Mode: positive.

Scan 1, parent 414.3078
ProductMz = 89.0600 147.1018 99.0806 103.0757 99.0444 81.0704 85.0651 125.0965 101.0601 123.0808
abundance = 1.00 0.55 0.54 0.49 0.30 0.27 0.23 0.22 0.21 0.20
annotation = [C4H9O2+] [C7H15O3+] [C6H11O+] [C5H11O2+] [C5H7O2+] [C6H9+] [C5H9O+] - [C5H9O2+] [C8H11O+]
Result: Likely formula C19H40O8 ([M+NH4]+, ion C19H44NO8+). This scan alone may not settle the call. Eluted at 216 s.

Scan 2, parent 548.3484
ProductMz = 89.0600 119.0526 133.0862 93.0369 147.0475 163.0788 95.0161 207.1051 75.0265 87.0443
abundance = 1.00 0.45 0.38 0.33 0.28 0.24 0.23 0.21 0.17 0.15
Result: Fragments with one fitting formula: 133.0862 C6H13O3+, 89.0600 C4H9O2+, 87.0443 C4H7O2+. Commonly read as 133.0862 (polyethylene glycol unit), 89.0600 (polyethylene glycol unit), though other structures fit. Eluted at 216 s.

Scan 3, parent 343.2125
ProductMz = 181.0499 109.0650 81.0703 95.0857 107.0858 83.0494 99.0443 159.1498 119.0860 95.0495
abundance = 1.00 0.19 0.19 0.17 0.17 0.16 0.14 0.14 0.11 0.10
annotation = [C9H9O4+ (loss of C9H22O2)] [C7H9O+] [C6H9+] [C7H11+] [C8H11+] [C5H7O+] [C5H7O2+] - [C9H11+] [C6H7O+]
Result: Best ion formula, uncertain: C18H31O6+. Eluted at 217 s.

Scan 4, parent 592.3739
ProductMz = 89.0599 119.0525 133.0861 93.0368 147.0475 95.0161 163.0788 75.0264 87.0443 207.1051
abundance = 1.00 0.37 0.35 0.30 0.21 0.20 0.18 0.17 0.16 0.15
annotation = - - - - - - - - [C4H7O2+] [C15H13N+•]
Result: Best ion formula, uncertain: C30H50N5O7+. The call may need more than this one scan. Eluted at 219 s.

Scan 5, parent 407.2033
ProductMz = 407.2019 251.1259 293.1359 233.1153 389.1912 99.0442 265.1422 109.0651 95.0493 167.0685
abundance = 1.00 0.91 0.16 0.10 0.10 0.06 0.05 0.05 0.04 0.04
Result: Fragments with one fitting formula: 109.0651 C7H9O+, 99.0442 C5H7O2+. Eluted at 220 s.

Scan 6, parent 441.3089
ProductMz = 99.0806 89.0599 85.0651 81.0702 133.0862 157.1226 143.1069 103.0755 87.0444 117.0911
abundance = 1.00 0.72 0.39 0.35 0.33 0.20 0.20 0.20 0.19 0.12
annotation = [C6H11O+] [C4H9O2+] [C5H9O+] [C6H9+] [C6H13O3+] [C9H17O2+] [C8H15O2+] [C5H11O2+] [C4H7O2+] [C6H13O2+]
Result: Best ion formula, uncertain: C21H45O9+. Eluted at 219 s.

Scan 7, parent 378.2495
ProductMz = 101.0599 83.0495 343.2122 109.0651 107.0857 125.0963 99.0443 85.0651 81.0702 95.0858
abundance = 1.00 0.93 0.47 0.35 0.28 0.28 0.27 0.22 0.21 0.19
annotation = [C5H9O2+] [C5H7O+] [C18H31O6+ (loss of H2O + NH3)] [C7H9O+] [C8H11+] - [C5H7O2+] [C5H9O+] [C6H9+] [C7H11+]
Result: Likely formula C18H32O7 ([M+NH4]+, ion C18H36NO7+). Eluted at 218 s.

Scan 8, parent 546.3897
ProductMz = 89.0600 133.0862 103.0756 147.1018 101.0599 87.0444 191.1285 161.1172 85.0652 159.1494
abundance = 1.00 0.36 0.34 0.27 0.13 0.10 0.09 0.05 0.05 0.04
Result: Fragments with one fitting formula: 161.1172 C8H17O3+, 147.1018 C7H15O3+, 133.0862 C6H13O3+, 103.0756 C5H11O2+, 101.0599 C5H9O2+, 89.0600 C4H9O2+, 87.0444 C4H7O2+, 85.0652 C5H9O+. Commonly read as 133.0862 (polyethylene glycol unit), 89.0600 (polyethylene glycol unit), though other structures fit. Eluted at 218 s.

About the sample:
Species named by the depositors: Homo sapiens
Acquired on: Q Exactive
Setting: house
Material: surface swab
Extract: ethanol
Dataset: Homechem LCMS data
